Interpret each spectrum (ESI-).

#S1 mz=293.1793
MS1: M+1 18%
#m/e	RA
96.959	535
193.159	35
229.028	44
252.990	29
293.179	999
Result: Ion C14H29O4S-, likely [M-H]- of C14H30O4S; structure open. Elutes at 0.0 min.

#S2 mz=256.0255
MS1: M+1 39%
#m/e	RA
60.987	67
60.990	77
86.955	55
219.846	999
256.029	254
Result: Reads as inorganic or metal-containing ion. Elutes at 0.1 min.

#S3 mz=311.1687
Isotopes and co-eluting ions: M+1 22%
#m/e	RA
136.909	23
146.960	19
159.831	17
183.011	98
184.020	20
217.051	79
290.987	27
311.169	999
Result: Tentative composition C17H27O3S-. A better scan would help confirm this. Elutes at 0.2 min.

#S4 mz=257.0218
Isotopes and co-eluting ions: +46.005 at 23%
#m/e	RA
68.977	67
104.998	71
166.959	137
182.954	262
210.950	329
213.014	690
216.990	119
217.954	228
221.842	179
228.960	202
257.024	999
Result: Likely nickel adduct ion: NiC6H16N2O3Cl-. Elutes at 0.4 min.

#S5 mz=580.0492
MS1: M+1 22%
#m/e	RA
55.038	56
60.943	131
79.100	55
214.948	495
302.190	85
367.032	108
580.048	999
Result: Reads as inorganic or metal-containing ion. A better scan would help confirm this. Elutes at 0.5 min.

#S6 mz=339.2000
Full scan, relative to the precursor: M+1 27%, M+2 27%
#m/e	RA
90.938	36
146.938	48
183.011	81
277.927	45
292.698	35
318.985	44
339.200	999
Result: Tentative composition C19H31O3S-. A better scan would help confirm this. Elutes at 0.7 min.

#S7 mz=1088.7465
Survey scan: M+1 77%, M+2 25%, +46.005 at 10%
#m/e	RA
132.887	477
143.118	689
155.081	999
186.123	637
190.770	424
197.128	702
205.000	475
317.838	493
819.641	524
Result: Tentative composition C55H98N11O11-. Elutes at 0.7 min.
Peaks:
  205.000 = C6H5O8-
Structure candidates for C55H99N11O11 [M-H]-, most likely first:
  CCC1NC(=O)CN(C)C(=O)C(C(C)C)N(C)C(=O)C(CC(C)C)N(C)C(=O)C(CC(C)C)N(C)C(=O)C(C)NC(=O)C(C)NC(=O)C(CC(C)C)N(C)C(=O)C(C(C)C)NC(=O)C(CC(C)C)N(C)C(=O)CN(C)C1=O (0.26)
  something else (0.74)

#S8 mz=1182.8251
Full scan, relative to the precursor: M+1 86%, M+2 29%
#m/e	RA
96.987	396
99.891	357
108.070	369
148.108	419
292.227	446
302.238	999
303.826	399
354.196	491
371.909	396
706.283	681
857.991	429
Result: Tentative composition C62H108N11O11-. This ion alone may not settle the call. Elutes at 0.8 min.
Peaks:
  108.070 = C6H8N2-•
  292.227 = C14H26N7-
  302.238 = C19H30N2O-•

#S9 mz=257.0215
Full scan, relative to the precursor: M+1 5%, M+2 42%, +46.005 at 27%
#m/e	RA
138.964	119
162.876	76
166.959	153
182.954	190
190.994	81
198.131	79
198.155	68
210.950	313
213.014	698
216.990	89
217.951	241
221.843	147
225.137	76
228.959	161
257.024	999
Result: Likely nickel adduct ion: NiC6H16N2O3Cl-. Elutes at 0.8 min.

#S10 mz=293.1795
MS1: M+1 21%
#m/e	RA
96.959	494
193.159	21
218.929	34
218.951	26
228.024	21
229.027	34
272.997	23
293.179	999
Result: Ion C14H29O4S-, likely [M-H]- of C14H30O4S; structure open. Elutes at 1.0 min.

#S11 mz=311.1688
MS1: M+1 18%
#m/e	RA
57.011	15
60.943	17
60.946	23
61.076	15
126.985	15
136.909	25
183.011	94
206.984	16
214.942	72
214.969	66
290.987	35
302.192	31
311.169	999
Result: Ion formula C17H27O3S-; adduct and structure open. A better scan would help confirm this. Elutes at 1.0 min.

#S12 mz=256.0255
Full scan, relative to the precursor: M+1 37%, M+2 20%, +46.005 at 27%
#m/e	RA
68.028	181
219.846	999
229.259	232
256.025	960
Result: Reads as inorganic or metal-containing ion. A better scan would help confirm this. Elutes at 1.0 min.

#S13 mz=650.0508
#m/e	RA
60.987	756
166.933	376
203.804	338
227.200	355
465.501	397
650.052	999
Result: Reads as inorganic or metal-containing ion. Elutes at 1.0 min.

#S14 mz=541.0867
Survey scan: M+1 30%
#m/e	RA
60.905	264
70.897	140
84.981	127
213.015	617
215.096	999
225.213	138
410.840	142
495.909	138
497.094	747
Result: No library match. Candidate ion formulas, none certain: C30H16F3N2O3S- (score 0.23, explains 60%). Elutes at 1.0 min.

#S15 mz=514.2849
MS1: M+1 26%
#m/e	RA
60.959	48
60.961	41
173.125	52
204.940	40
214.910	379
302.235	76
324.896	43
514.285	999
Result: Tentative composition C26H44NO7S-. A better scan would help confirm this. Elutes at 1.1 min.

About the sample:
Organism: Mus musculus
Instrument: Thermo Q Exactive HF-X Orbitrap
Study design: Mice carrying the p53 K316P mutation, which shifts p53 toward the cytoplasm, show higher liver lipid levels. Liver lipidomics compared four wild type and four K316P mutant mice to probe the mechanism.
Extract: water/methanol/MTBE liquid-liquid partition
Genotype: wild type
Material: liver
Method: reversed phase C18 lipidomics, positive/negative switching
Strain: C57BL/6J
Project: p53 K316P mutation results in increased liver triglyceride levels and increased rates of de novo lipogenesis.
